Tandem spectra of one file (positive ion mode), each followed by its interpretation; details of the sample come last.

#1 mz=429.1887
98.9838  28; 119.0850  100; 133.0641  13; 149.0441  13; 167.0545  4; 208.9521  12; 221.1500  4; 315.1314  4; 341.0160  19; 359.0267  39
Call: Likely metal adduct ion. (p = 0.97). RT 7.1 min.

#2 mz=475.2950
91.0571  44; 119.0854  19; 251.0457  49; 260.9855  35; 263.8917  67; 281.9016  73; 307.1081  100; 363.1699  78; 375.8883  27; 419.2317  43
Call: Best ion formula, uncertain: C28H44O4P+. (p = 0.72). RT 7.2 min.
Assigned peaks: 119.0854 C9H11+; 251.0457 C12H12O4P+; 307.1081 C16H20O4P+; 363.1699 C20H28O4P+; 419.2317 C24H36O4P+
Ranked candidates for C28H43O4P [M+H]+: bis(2,4-ditert-butylphenyl) hydrogen phosphate, CC(C)(C)c1ccc(OP(=O)(O)Oc2ccc(C(C)(C)C)cc2C(C)(C)C)c(C(C)(C)C)c1, p=34%; bis(3,5-ditert-butyl-4-hydroxyphenyl)phosphinic acid, CC(C)(C)c1cc(P(=O)(O)c2cc(C(C)(C)C)c(O)c(C(C)(C)C)c2)cc(C(C)(C)C)c1O, p=5%; bis(2,6-ditert-butylphenyl) hydrogen phosphate, CC(C)(C)c1cccc(C(C)(C)C)c1OP(=O)(O)Oc1c(C(C)(C)C)cccc1C(C)(C)C, p=3%; CC(C)(C)c1cc(-c2cc(C(C)(C)C)cc(C(C)(C)C)c2OP(O)O)c(O)c(C(C)(C)C)c1, p=3%; other, p=55%

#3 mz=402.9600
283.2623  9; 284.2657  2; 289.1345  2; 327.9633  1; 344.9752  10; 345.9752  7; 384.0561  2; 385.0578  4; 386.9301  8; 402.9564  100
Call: Likely inorganic or metal-containing ion. A better scan would help confirm this. (p = 0.77). RT 7.2 min.

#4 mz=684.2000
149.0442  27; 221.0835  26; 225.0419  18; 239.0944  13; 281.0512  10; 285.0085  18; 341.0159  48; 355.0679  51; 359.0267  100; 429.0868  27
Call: Likely siloxane background ion. (p = 0.95). RT 7.3 min.

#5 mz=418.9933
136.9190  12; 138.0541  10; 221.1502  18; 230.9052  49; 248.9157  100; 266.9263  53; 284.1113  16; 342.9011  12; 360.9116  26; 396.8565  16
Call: Likely inorganic or metal-containing ion. (p = 0.80). RT 7.4 min.

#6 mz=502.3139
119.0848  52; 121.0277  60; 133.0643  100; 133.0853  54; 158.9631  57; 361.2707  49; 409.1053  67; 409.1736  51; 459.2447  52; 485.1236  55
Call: Best ion formula, uncertain: C29H44NO6+. A better scan would help confirm this. Much of the strong signal is not assigned to this ion. RT 7.4 min.

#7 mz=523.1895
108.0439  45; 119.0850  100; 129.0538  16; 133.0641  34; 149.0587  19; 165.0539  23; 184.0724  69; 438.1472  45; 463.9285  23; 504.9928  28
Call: Low-mass fragments fit 119.0850 C9H11+, 108.0439 C6H6NO+. No confident formula. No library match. RT 7.5 min.

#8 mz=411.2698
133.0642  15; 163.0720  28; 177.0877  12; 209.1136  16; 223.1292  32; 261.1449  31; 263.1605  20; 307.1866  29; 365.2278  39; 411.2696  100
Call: Neutral losses: C2H6O to 365.2278. No confident formula. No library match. RT 7.5 min.

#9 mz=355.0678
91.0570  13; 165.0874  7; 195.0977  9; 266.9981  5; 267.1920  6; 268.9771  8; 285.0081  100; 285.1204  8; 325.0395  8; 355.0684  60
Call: Likely siloxane background ion. (p = 0.95). RT 7.7 min.

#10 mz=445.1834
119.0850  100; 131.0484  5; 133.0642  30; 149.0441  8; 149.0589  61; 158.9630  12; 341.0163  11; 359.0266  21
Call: C24H29O8+; most likely C24H28O8 as [M+H]+. No structure assigned. (p = 0.90). RT 7.8 min.
Assigned peaks: 119.0850 C9H11+; 131.0484 C9H7O+; 133.0642 C9H9O+; 149.0441 C5H9O5+; 149.0589 C9H9O2+

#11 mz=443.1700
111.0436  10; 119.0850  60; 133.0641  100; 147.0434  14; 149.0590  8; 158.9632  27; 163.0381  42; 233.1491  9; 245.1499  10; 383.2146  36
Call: Low-mass fragments fit 119.0850 C9H11+, 111.0436 C6H7O2+. No confident formula. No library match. RT 7.8 min.

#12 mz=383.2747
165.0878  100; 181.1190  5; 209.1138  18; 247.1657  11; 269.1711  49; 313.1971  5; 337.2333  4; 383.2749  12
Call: Formula candidates: C20H40NaO5+ (87% of fragment height). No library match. RT 8.0 min.

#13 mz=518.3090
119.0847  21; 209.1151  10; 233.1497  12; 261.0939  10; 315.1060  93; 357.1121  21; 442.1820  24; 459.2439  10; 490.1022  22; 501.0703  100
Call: Low-mass fragments fit 119.0847 C9H11+. No confident formula. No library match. RT 8.0 min.

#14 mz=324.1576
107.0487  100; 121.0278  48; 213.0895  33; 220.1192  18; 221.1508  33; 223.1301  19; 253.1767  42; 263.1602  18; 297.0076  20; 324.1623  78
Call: Best ion formula, uncertain: C20H22NO3+. RT 8.2 min.

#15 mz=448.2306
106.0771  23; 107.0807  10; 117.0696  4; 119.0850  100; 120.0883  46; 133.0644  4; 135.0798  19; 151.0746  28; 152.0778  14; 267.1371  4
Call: Low-mass fragments fit 135.0798 C9H11O+, 119.0850 C9H11+. No confident formula. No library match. RT 8.3 min.

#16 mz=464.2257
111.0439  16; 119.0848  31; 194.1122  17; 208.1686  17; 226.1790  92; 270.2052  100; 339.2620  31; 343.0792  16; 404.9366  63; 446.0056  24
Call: Best ion formula, uncertain: C24H34NO8+. A better scan would help confirm this. (p = 0.71). RT 8.3 min.
Assigned peaks: 111.0439 C6H7O2+; 119.0848 C9H11+; 208.1686 C13H22NO+; 226.1790 C13H24NO2+; 270.2052 C15H28NO3+

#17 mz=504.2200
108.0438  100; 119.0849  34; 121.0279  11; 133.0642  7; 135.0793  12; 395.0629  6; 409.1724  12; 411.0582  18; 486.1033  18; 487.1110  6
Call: Formula candidates: C26H34NO9+ (60% of fragment height). Under C26H34NO9+: fragment formulas: 135.0793 C9H11O+, 133.0642 C9H9O+, 121.0279 C7H5O2+, 119.0849 C9H11+. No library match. RT 8.4 min.

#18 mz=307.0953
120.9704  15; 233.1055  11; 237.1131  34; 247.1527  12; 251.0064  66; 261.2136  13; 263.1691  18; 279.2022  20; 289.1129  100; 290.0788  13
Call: The ion is C19H15O4+. A better scan would help confirm this. Much of the strong signal is not assigned to this ion. RT 8.5 min.

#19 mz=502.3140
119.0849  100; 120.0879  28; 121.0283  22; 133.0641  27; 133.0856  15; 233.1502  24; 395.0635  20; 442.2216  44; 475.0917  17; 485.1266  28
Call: Low-mass fragments fit 133.0856 C6H13O3+, 119.0849 C9H11+. No confident formula. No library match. RT 8.6 min.

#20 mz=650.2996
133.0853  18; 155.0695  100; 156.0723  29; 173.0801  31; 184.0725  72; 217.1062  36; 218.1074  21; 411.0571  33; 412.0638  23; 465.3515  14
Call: Low-mass fragments fit 155.0695 C8H11O3+, 133.0853 C6H13O3+. Commonly read as 133.0853 (polyethylene glycol unit), though other structures fit. No confident formula. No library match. RT 8.6 min.

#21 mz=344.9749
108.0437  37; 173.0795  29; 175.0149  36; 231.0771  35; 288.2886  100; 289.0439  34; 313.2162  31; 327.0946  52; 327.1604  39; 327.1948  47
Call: Low-mass fragments fit 108.0437 C6H6NO+. No confident formula. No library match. RT 8.7 min.

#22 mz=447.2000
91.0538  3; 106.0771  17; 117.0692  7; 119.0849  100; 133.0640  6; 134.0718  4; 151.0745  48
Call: C24H31O8+; most likely C24H30O8 as [M+H]+. No structure assigned. (p = 0.72). RT 8.7 min.
Assigned peaks: 106.0771 C8H10+•; 117.0692 C9H9+; 119.0849 C9H11+; 133.0640 C9H9O+; 151.0745 C9H11O2+
Ranked candidates for C24H30O8 [M+H]+: COc1ccc(C2OC3COC(c4ccc(C)c(C)c4)OC3C(C(O)CO)O2)cc1OC, p=13%; COc1ccc(C2OCC3OC(c4ccc(C)c(C)c4)OC(C(O)CO)C3O2)cc1OC, p=9%; other, p=78%

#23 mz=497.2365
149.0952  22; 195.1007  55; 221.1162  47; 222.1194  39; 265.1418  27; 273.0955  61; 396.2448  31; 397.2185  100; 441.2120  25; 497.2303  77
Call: Low-mass fragments fit 149.0952 C10H13O+. No confident formula. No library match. RT 8.8 min.

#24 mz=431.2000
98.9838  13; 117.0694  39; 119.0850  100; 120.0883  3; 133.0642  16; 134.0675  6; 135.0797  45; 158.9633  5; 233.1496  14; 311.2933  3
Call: Low-mass fragments fit 135.0797 C9H11O+, 119.0850 C9H11+, 117.0694 C9H9+. No confident formula. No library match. RT 8.8 min.

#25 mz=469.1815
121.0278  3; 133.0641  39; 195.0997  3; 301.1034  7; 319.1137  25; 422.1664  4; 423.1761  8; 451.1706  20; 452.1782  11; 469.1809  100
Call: Best ion formula, uncertain: C24H30NaO8+. A better scan would help confirm this. (p = 0.66). RT 8.9 min.
Assigned peaks: 121.0278 C7H5O2+; 133.0641 C9H9O+; 301.1034 C15H18NaO5+; 319.1137 C15H20NaO6+; 423.1761 C23H28NaO6+; 451.1706 C24H28NaO7+; 452.1782 C24H29NaO7+•; 469.1809 C24H30NaO8+ precursor

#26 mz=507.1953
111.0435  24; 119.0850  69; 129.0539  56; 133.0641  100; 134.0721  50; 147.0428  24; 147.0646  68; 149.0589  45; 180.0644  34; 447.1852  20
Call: Low-mass fragments fit 147.0646 C6H11O4+, 129.0539 C6H9O3+, 119.0850 C9H11+, 111.0435 C6H7O2+. Formula candidates: C24H31N2O10+ (97% of fragment height). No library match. RT 8.9 min.

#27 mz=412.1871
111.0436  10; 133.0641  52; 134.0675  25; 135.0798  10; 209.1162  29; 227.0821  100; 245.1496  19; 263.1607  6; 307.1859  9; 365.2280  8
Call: [M+NH4]+ of C21H27ClO5, probably CC(C)(c1ccc(OCC(O)CO)cc1)c1ccc(OCC(O)CCl)cc1. Likely class: Benzene and substituted derivatives. (p = 0.84). RT 8.9 min.
Assigned peaks: 111.0436 C6H7O2+; 133.0641 C9H9O+; 135.0798 C9H11O+; 209.1162 C12H17O3+ from *C(C)(C)c1ccc(OCC(O)CO)cc1; 227.0821 C12H16ClO2+ from *C(C)(C)c1ccc(OCC(O)CCl)cc1
Ranked candidates for C21H27ClO5 [M+NH4]+: CC(C)(c1ccc(OCC(O)CO)cc1)c1ccc(OCC(O)CCl)cc1, p=84%; other, p=16%

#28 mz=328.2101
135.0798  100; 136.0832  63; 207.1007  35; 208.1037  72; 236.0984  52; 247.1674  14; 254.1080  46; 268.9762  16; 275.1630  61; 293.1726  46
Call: C17H30NO5+; most likely C17H26O5 as [M+NH4]+. No structure assigned. RT 9.0 min.

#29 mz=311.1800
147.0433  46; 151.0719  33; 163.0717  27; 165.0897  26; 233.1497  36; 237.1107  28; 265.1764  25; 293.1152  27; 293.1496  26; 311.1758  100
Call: No confident formula. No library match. RT 9.0 min.

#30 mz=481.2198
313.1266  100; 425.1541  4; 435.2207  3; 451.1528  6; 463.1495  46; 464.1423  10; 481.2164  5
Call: C28H33O7+; most likely C28H32O7 as [M+H]+. No structure assigned. Likely class: Benzene and substituted derivatives. A better scan would help confirm this. (p = 0.87). RT 9.1 min.
Assigned peaks: 313.1266 C15H21O7+; 481.2164 C28H33O7+ precursor
Ranked candidates for C28H32O7 [M+H]+: CC(C)(c1ccc(OCC(O)CO)cc1)c1ccc(OCC(O)COc2ccc(C=O)cc2)cc1 (in silico), p=16%; other, p=84%

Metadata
Source: Homo sapiens
Mass spectrometer: LTQ Orbitrap Velos
Preparation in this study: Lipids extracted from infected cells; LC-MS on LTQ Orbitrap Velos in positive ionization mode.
Sample metadata: dose: MOI 5; strain: 2B4; material: cells; treatment: icSARS-CoV infection; method: lipidomics, positive ionization, LTQ Orbitrap Velos; time: 48 h post-infection
Study: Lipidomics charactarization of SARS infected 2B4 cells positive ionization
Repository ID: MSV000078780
